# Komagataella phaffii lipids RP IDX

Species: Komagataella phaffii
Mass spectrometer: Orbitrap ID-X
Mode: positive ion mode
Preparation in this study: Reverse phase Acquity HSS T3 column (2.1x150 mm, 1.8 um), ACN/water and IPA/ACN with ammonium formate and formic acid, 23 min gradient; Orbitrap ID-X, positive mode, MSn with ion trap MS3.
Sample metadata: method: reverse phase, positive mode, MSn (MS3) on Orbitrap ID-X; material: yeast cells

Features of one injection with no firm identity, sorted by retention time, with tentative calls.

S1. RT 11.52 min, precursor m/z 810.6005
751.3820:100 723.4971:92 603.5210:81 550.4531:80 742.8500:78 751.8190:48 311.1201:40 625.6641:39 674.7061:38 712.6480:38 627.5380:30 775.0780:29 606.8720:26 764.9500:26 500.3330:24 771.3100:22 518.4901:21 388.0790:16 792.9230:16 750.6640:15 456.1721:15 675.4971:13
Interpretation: Best ion formula, uncertain: C46H85NO8P+. Some main peaks are unassigned, so the spectrum may be mixed.

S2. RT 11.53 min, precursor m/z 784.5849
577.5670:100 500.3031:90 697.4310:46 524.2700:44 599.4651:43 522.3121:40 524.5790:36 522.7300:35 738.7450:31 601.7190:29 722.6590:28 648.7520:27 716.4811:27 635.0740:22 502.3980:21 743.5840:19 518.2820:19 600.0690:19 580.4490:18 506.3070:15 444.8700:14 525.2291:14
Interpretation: Best ion formula, uncertain: C44H83NO8P+. Some main peaks are unassigned, so the spectrum may be mixed.

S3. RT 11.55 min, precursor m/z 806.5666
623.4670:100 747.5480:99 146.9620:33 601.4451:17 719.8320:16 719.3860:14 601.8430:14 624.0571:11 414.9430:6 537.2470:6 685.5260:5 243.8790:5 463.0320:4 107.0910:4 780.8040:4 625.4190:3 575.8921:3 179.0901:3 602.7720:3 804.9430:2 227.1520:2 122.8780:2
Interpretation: Best ion formula, uncertain: C46H81NO8P+. This scan alone may not settle the call.

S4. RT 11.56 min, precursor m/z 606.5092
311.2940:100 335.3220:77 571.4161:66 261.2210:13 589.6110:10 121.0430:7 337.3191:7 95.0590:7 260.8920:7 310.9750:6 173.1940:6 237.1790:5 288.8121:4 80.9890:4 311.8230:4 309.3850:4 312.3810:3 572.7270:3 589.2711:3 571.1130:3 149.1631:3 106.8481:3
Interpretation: Best ion formula, uncertain: C37H68NO5+.

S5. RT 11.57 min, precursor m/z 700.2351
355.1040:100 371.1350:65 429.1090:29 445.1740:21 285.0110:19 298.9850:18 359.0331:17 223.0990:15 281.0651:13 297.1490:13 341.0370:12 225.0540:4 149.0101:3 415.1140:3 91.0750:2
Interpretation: Likely siloxane background ion. This scan alone may not settle the call.

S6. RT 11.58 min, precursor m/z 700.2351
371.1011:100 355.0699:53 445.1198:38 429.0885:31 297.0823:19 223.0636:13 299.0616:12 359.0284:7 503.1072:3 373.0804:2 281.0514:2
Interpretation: Likely siloxane background ion.

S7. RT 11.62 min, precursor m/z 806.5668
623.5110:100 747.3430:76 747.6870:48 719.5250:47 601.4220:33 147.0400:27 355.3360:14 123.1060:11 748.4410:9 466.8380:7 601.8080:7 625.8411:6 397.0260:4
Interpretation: Best ion formula, uncertain: C46H81NO8P+. This scan alone may not settle the call.

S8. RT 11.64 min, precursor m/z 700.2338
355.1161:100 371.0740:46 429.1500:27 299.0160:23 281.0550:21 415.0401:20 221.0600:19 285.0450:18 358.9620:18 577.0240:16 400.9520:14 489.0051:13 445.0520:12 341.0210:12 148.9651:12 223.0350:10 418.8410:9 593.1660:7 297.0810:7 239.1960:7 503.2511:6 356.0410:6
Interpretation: Likely siloxane background ion. This scan alone may not settle the call.

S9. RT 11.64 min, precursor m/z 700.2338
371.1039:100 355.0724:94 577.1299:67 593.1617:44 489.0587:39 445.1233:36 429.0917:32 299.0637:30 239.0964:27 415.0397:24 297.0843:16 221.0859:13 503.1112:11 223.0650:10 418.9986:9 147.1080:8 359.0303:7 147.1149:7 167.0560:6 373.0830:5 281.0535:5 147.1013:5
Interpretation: Likely siloxane background ion. This scan alone may not settle the call.

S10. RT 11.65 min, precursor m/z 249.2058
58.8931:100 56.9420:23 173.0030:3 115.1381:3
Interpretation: Ion formula C13H29O4+; adduct and structure open. This scan alone may not settle the call. Some main peaks are unassigned, so the spectrum may be mixed.

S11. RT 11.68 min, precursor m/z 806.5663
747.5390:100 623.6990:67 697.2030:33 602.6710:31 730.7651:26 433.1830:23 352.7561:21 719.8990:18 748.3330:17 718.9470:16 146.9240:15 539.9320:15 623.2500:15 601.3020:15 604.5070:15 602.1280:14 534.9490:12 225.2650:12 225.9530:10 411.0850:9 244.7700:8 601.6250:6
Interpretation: Best ion formula, uncertain: C46H81NO8P+. This scan alone may not settle the call.

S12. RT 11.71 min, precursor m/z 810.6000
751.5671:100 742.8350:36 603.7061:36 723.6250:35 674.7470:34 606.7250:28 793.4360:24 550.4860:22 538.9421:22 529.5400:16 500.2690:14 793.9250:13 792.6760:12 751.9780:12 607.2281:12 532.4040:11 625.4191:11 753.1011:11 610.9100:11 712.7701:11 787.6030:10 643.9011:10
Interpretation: Best ion formula, uncertain: C46H85NO8P+. Some main peaks are unassigned, so the spectrum may be mixed.

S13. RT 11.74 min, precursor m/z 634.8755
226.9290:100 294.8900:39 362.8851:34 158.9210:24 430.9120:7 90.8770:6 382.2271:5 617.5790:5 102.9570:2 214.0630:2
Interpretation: Likely inorganic or metal-containing ion.

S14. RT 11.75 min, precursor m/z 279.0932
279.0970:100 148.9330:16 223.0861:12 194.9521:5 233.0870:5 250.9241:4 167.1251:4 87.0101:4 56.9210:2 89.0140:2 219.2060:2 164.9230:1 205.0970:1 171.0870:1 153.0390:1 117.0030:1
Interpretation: Neutral losses: CH2O2 to 233.0870. Low-mass fragments fit 171.0870 C6H11N4O2+.

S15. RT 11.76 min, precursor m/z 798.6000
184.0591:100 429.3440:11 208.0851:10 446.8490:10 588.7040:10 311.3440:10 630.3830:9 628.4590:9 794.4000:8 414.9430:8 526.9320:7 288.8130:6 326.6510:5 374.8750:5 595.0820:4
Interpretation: Best ion formula, uncertain: C45H85NO8P+.
Fragment ions: 184.0591 C8H10NO4+
